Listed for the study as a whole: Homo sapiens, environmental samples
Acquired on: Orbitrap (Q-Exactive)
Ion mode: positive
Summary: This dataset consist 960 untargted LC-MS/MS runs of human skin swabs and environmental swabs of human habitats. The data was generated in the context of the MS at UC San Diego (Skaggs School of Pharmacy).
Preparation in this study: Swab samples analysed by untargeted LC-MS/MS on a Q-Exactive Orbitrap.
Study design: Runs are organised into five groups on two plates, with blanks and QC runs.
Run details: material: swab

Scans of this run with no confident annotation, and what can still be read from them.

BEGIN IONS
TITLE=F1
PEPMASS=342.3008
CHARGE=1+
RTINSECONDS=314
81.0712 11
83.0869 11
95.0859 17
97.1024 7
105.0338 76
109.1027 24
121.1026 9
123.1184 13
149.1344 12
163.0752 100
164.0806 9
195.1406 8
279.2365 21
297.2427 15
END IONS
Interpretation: Best ion formula, uncertain: C20H40NO3+. This ion alone may not settle the call.

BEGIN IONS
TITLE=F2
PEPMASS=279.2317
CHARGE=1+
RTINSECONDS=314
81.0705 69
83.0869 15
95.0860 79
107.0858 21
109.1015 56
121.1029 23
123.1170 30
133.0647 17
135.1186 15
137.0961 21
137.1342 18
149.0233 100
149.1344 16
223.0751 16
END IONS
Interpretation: Small ions: 109.1015 C8H13+, 107.0858 C8H11+, 95.0860 C7H11+, 81.0705 C6H9+. No formula scored well. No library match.

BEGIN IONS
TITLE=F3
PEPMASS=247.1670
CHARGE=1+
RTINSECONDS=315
85.1017 12 C6H13+
86.1059 1
89.0602 26
90.0644 1
107.0706 19
124.0870 100 C6H10N3+
125.0906 7
148.0869 3
161.0961 2
165.1136 3
189.1135 1
193.1222 4
206.1427 1
247.1672 4 C12H19N6+ (precursor)
END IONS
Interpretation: Best ion formula, uncertain: C12H19N6+. A better scan would help confirm this.

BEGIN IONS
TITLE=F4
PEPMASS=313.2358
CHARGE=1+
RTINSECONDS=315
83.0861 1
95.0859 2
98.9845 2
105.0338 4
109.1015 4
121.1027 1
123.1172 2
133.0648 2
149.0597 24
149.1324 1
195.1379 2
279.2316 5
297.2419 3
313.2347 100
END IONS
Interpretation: Small ions: 149.1324 C11H17+, 109.1015 C8H13+, 95.0859 C7H11+, 83.0861 C6H11+. No formula scored well. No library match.

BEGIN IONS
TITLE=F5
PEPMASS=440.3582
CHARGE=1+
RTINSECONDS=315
85.1017 24 C6H13+
89.0602 100 C4H9O2+
90.0635 5
105.0703 4
117.0912 4
123.0805 5 C8H11O+
133.0860 50 C6H13O3+
141.1637 4
177.1122 16 C8H17O4+
195.1408 6
229.2161 10 C14H29O2+
283.1746 11 C12H27O7+
423.3313 21 C22H47O7+ loss of NH3
424.3355 6
END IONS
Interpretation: [M+NH4]+ of C22H46O7; a weak lead is CCCCCCCCCCOCCOCCOCCOCCOCCOCCO or something close to it.
Candidates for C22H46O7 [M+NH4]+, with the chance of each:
  CCCCCCCCCCOCCOCCOCCOCCOCCOCCO: 0.40
  CC(C)CCCCCCCOCCOCCOCCOCCOCCOCCO: 0.06
  other: 0.54

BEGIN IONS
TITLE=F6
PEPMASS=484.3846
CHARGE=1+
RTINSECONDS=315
85.1017 25 C6H13+
89.0602 100 C4H9O2+
90.0636 4
117.0913 7 C6H13O2+
123.1185 5
133.0860 57 C6H13O3+
134.0892 5
177.1120 16 C8H17O4+
185.1899 5 C12H25O+
229.2160 9 C14H29O2+
273.2473 6
327.2010 8 C14H31O8+
467.3580 16 C24H51O8+ loss of NH3
468.3612 6
END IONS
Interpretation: [M+NH4]+ of C24H50O8; a weak lead is CCCCCCCCCCOCCOCCOCCOCCOCCOCCOCCO or something close to it. Likely class: Organooxygen compounds.
Candidates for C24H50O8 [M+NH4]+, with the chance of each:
  CCCCCCCCCCOCCOCCOCCOCCOCCOCCOCCO: 0.51
  other: 0.49

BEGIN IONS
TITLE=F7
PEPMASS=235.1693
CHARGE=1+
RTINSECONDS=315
81.0704 1 C6H9+
93.0702 1
95.0860 2 C7H11+
107.0858 1
109.1015 1
121.1016 1 C9H13+
123.0442 1 C7H7O2+
123.1167 1
179.1065 25 C11H15O2+ (*c1cc(C=O)cc(C(C)(C)C)c1O)
180.1098 3
217.1947 1
219.1383 1
219.2102 1
235.1691 100 C15H23O2+ (precursor)
END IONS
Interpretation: [M+H]+ of C15H22O2, probably 3,5-Ditert-butyl-4-hydroxybenzaldehyde, CC(C)(C)c1cc(C=O)cc(C(C)(C)C)c1O.
Candidates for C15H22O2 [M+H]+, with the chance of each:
  3,5-Ditert-butyl-4-hydroxybenzaldehyde, CC(C)(C)c1cc(C=O)cc(C(C)(C)C)c1O: 0.89
  3,5-Di-tert-butylsalicylaldehyde, CC(C)(C)c1cc(C=O)c(O)c(C(C)(C)C)c1: 0.05
  other: 0.06

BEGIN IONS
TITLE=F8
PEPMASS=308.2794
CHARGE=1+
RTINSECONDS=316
83.0861 3
85.1017 24 C6H13+
89.0602 100
90.0635 6
107.0706 7 C4H11O3+
133.0859 30
134.0892 2
141.1637 2
151.0964 68 C6H15O4+
152.0998 5
229.2160 3
269.2087 2
291.2527 27 C16H35O4+ loss of NH3
292.2559 7
END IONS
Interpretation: [M+NH4]+ of C16H34O4; a weak lead is 2-[2-(2-decoxyethoxy)ethoxy]ethanol, CCCCCCCCCCOCCOCCOCCO or something close to it. Likely class: Organooxygen compounds.
Candidates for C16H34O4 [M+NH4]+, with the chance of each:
  2-[2-(2-decoxyethoxy)ethoxy]ethanol, CCCCCCCCCCOCCOCCOCCO: 0.56
  2-[2-[2-(8-methylnonoxy)ethoxy]ethoxy]ethanol, CC(C)CCCCCCCOCCOCCOCCO: 0.11
  other: 0.33

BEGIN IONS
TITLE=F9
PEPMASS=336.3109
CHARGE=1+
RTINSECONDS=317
81.0708 9 C6H9+
85.1017 25 C6H13+
89.0602 100
90.0637 11
95.0869 8
107.0718 7
109.1015 12 C8H13+
123.1185 7
133.0650 13
133.0860 33
149.0731 8
151.0963 16 C6H15O4+
195.1253 11
303.2366 8
END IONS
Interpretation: Likely Triethylene Glycol Monododecyl Ether, CCCCCCCCCCCCOCCOCCOCCO or a close isomer (C18H38O4, [M+NH4]+).
Candidates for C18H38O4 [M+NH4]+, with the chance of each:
  Triethylene Glycol Monododecyl Ether, CCCCCCCCCCCCOCCOCCOCCO: 0.42
  other: 0.58

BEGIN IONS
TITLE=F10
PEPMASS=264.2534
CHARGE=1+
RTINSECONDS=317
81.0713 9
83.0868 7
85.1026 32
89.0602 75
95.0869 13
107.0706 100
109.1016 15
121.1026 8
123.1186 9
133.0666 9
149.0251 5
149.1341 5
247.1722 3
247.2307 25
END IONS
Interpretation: Small ions: 107.0706 C4H11O3+. No formula scored well. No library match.

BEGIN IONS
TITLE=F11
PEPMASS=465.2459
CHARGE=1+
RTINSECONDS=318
89.0608 1 C4H9O2+
107.0870 1
119.0858 7 C9H11+
120.0897 1
121.1024 1 C9H13+
123.0427 1 C5H8NaO2+
123.0822 1
133.0648 12 C9H9O+
135.0811 1 C9H11O+
137.0593 1 C8H9O2+
297.2455 1
315.1031 1
393.1473 1
465.2452 100 C23H38NaO8+ (precursor)
END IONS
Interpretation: Likely formula C23H38O8 ([M+Na]+, ion C23H38NaO8+). This ion alone may not settle the call.

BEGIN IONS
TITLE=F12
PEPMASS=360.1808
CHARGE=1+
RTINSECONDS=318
95.0495 1
105.0338 44 C7H5O+
106.0371 4
163.0752 100 C10H11O2+
164.0786 13
279.2317 2
END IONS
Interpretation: [M+NH4]+ of C20H22O5; best candidate, uncertain: Di(propylene glycol) dibenzoate, CC(COCC(C)OC(=O)c1ccccc1)OC(=O)c1ccccc1.
Candidates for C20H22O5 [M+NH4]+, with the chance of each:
  Di(propylene glycol) dibenzoate, CC(COCC(C)OC(=O)c1ccccc1)OC(=O)c1ccccc1: 0.63
  2-(2-benzoyloxypropoxy)propyl benzoate, CC(COC(=O)c1ccccc1)OCC(C)OC(=O)c1ccccc1: 0.14
  2-(1-benzoyloxypropan-2-yloxy)propyl benzoate, CC(COC(=O)c1ccccc1)OC(C)COC(=O)c1ccccc1: 0.06
  3-(3-benzoyloxypropoxy)propyl benzoate, O=C(OCCCOCCCOC(=O)c1ccccc1)c1ccccc1: 0.04
  other: 0.13

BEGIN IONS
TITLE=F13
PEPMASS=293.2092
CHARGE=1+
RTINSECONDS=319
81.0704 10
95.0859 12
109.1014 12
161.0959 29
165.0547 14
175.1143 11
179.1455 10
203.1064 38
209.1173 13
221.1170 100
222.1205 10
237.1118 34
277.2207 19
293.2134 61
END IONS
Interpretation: Small ions: 109.1014 C8H13+, 95.0859 C7H11+, 81.0704 C6H9+. No formula scored well. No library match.

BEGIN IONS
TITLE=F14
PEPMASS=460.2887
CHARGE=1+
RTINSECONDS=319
83.0869 5
101.0611 9
107.0858 8 C8H11+
111.0444 16 C6H7O2+
119.0857 100 C9H11+
120.0905 12
129.0547 17 C6H9O3+
135.0821 20
147.0653 9 C6H11O4+
211.1329 8 C12H19O3+
229.1470 8
415.2149 5
443.2633 53 C23H39O8+ loss of NH3
444.2661 15
END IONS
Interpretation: Likely formula C23H38O8 ([M+NH4]+, ion C23H42NO8+).
Candidates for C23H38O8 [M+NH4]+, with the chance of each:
  CC1(C)COC(=O)CCCCC(=O)OCCCCCCOC(=O)CCCCC(=O)OC1: 0.17
  CC1(C)CCOC(=O)CCCCC(=O)OCC(C)(C)COC(=O)CCCCC(=O)OC1 (in silico): 0.10
  other: 0.73

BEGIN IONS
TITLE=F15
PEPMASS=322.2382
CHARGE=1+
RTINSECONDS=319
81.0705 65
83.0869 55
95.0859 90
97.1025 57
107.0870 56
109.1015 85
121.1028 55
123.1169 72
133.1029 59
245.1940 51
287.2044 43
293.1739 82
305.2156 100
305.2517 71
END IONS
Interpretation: Best ion formula, uncertain: C19H32NO3+. This ion alone may not settle the call.

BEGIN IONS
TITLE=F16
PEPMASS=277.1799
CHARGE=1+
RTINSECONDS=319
81.0704 3
91.0547 4 C7H7+
95.0860 2
105.0702 4 C8H9+
109.1015 3
117.0699 3
121.1011 2
149.0232 15 C8H5O3+
179.1064 7 C11H15O2+ loss of C6H10O
191.0858 2
233.1321 6
235.1690 81 C15H23O2+ loss of C2H2O
236.1723 17
277.1797 100 C17H25O3+ (precursor)
END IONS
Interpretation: Likely formula C17H24O3 ([M+H]+, ion C17H25O3+).
Candidates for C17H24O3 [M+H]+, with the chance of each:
  (2,6-ditert-butyl-4-formylphenyl) acetate, CC(=O)Oc1c(C(C)(C)C)cc(C=O)cc1C(C)(C)C: 0.17
  (2,4-ditert-butyl-6-formylphenyl) acetate, CC(=O)Oc1c(C=O)cc(C(C)(C)C)cc1C(C)(C)C: 0.03
  other: 0.80

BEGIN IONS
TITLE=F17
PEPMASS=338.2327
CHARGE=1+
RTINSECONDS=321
81.0705 6 C6H9+
95.0861 9 C7H11+
109.1015 10 C8H13+
121.1027 5
123.1185 5
137.0978 4
149.1345 6
191.1093 5
219.1043 4
237.1114 12
293.1434 6
293.1743 100 C17H25O4+ loss of C2H7N
294.1779 21
303.2367 4
END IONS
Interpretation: Best ion formula, uncertain: C19H32NO4+. This ion alone may not settle the call.

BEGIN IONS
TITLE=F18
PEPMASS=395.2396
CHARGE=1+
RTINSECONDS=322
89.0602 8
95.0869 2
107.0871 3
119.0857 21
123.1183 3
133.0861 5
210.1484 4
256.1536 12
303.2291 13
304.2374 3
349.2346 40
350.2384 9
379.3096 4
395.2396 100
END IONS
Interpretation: Mass differences fit CH2O2 to 349.2346. Small ions: 133.0861 C6H13O3+, 119.0857 C9H11+, 89.0602 C4H9O2+. Candidate ion formulas, none certain: C17H35N2O8+ 0.38. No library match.

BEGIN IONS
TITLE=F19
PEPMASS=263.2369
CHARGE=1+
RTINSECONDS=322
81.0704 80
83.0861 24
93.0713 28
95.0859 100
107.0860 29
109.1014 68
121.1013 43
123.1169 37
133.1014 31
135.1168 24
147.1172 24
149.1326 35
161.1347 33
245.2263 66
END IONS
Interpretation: Mass differences fit H2O to 245.2263. Candidate ion formulas, none certain: C18H31O+ 0.96. If C18H31O+: assigned ions: 245.2263 C18H29+, 149.1326 C11H17+, 147.1172 C11H15+, 135.1168 C10H15+, 133.1014 C10H13+, 121.1013 C9H13+, 109.1014 C8H13+, 107.0860 C8H11+, 95.0859 C7H11+, 83.0861 C6H11+, 81.0704 C6H9+. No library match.

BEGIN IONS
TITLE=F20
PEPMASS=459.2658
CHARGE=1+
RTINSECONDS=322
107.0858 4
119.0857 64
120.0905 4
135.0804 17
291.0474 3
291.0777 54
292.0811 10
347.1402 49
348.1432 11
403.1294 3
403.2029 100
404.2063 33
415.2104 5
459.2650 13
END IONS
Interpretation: Mass differences fit C4H8 to 403.2029. Small ions: 119.0857 C9H11+. Candidate ion formulas, none certain: C27H40O4P+ 0.27. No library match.

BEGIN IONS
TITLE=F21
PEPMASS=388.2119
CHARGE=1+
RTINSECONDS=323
81.0705 21 C6H9+
83.0861 31 C6H11+
95.0860 25 C7H11+
97.1016 46 C7H13+
109.1015 20 C8H13+
111.1171 29 C8H15+
121.1028 13
125.1327 13 C9H17+
161.1324 14 C12H17+
163.0753 49 C10H11O2+
225.0427 14
245.2262 49
263.2366 100
281.2471 22
END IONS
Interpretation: Composition C22H30NO5+; not identified further. A better scan would help confirm this.

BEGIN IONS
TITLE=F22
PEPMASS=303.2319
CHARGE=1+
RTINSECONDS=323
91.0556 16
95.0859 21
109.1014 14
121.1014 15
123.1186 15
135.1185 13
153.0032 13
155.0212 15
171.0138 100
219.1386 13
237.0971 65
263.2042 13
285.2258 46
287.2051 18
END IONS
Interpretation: Small ions: 121.1014 C9H13+, 109.1014 C8H13+, 95.0859 C7H11+. No formula scored well. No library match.

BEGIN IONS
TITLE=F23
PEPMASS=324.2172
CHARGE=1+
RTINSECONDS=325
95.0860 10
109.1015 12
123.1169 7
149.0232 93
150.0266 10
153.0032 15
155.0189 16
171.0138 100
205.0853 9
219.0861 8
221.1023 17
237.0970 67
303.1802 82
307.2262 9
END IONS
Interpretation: Composition C18H30NO4+; not identified further. Much of the strong signal is not assigned to this ion.

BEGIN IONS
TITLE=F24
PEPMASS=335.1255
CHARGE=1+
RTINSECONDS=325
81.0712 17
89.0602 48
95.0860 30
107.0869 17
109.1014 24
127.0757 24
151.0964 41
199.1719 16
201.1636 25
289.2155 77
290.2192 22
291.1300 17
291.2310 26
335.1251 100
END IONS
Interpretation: Composition C19H20NaO4+; not identified further. This ion alone may not settle the call.

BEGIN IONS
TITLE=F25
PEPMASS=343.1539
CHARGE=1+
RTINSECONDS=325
81.0704 3
91.0548 2
95.0496 2
95.0858 4
105.0338 72 C7H5O+
106.0373 6
109.1014 5 C8H13+
123.1171 4
163.0752 100 C10H11O2+
164.0787 14
281.2470 2
301.1406 33
302.1441 19
303.1464 3
END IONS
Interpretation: [M+H]+ of C20H22O5; best candidate, uncertain: Di(propylene glycol) dibenzoate, CC(COCC(C)OC(=O)c1ccccc1)OC(=O)c1ccccc1. Likely class: Benzene and substituted derivatives.
Candidates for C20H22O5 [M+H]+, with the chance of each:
  Di(propylene glycol) dibenzoate, CC(COCC(C)OC(=O)c1ccccc1)OC(=O)c1ccccc1: 0.66
  2-(2-benzoyloxypropoxy)propyl benzoate, CC(COC(=O)c1ccccc1)OCC(C)OC(=O)c1ccccc1: 0.09
  3-(3-benzoyloxypropoxy)propyl benzoate, O=C(OCCCOCCCOC(=O)c1ccccc1)c1ccccc1: 0.08
  2-(1-benzoyloxypropan-2-yloxy)propyl benzoate, CC(COC(=O)c1ccccc1)OC(C)COC(=O)c1ccccc1: 0.08
  other: 0.09

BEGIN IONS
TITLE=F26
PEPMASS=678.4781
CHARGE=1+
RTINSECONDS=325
85.1017 22 C6H13+
87.0445 22 C4H7O2+
89.0602 100 C4H9O2+
121.0664 18
131.0701 8 C6H11O3+
133.0860 79 C6H13O3+
147.0826 7
149.0967 9 C10H13O+
165.0932 9
177.1123 21 C8H17O4+
184.0760 18 C12H10NO+
247.2051 22 C17H27O+
291.2312 27 C19H31O2+
292.2344 10
END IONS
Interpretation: [M+NH4]+ of C35H64O11; a weak lead is CCCCCCCCCc1ccc(OCCOCCOCCOCCOCCOCCOCCOCCOCCOCCO)cc1 or something close to it.
Candidates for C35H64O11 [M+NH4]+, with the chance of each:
  CCCCCCCCCc1ccc(OCCOCCOCCOCCOCCOCCOCCOCCOCCOCCO)cc1: 0.18
  CCCCCCC(C)(C)c1ccc(OCCOCCOCCOCCOCCOCCOCCOCCOCCOCCO)cc1: 0.14
  CC(C)CC(C)CC(C)c1ccc(OCCOCCOCCOCCOCCOCCOCCOCCOCCOCCO)cc1: 0.06
  other: 0.62

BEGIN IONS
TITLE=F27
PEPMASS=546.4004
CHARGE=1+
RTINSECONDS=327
85.1017 23 C6H13+
87.0445 11 C4H7O2+
89.0602 100
121.0650 34 C8H9O+
133.0860 70
147.0804 8 C10H11O+
165.0910 24 C10H13O2+
177.1122 23
209.1171 12 C12H17O3+
247.2053 24 C17H27O+
291.2314 32 C19H31O2+
292.2350 9
403.2320 18 C20H35O8+
529.3727 18 C29H53O8+ loss of NH3
END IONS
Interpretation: [M+NH4]+ of C29H52O8; a weak lead is CCCCCCCCCc1ccc(OCCOCCOCCOCCOCCOCCOCCO)cc1 or something close to it. Likely class: Benzene and substituted derivatives.
Candidates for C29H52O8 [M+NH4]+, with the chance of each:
  CCCCCCCCCc1ccc(OCCOCCOCCOCCOCCOCCOCCO)cc1: 0.22
  CCCCCCC(C)(C)c1ccc(OCCOCCOCCOCCOCCOCCOCCO)cc1: 0.18
  other: 0.60

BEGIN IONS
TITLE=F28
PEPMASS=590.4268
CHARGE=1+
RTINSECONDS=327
85.1017 20 C6H13+
87.0446 14 C4H7O2+
89.0602 100
121.0649 26 C8H9O+
133.0859 72
147.0804 10 C10H11O+
149.0961 8 C10H13O+
165.0910 19 C10H13O2+
177.1120 21
247.2054 23 C17H27O+
291.2314 35 C19H31O2+
292.2355 8
447.2592 9 C22H39O9+
573.3973 13
END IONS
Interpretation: [M+NH4]+ of C31H56O9; a weak lead is CCCCCCCCCc1ccc(OCCOCCOCCOCCOCCOCCOCCOCCO)cc1 or something close to it. Likely class: Phenol ethers.
Candidates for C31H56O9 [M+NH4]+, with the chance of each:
  CCCCCCCCCc1ccc(OCCOCCOCCOCCOCCOCCOCCOCCO)cc1: 0.30
  CCCCCCC(C)(C)c1ccc(OCCOCCOCCOCCOCCOCCOCCOCCO)cc1: 0.20
  other: 0.50

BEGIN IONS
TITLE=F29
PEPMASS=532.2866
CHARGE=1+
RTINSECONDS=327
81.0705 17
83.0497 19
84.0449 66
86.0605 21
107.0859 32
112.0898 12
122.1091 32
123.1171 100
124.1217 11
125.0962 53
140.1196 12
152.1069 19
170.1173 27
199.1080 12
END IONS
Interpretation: Small ions: 107.0859 C8H11+, 86.0605 C4H8NO+, 84.0449 C4H6NO+, 83.0497 C5H7O+, 81.0705 C6H9+. Candidate ion formulas, none certain: C24H42N3O10+ 0.09. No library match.
